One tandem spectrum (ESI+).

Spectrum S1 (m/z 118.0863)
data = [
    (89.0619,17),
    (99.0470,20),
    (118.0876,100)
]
Tentative composition C5H12NO2+. A better scan would help confirm this. Eluted at 2.0 min.

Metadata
Sample origin: Homo sapiens
Instrument: maXis
This injection: treatment: common beauty products applied; material: skin swab, Foot; method: C18 positive ESI, maXis Q-TOF; clinical group: healthy; time: week 5.5
Project: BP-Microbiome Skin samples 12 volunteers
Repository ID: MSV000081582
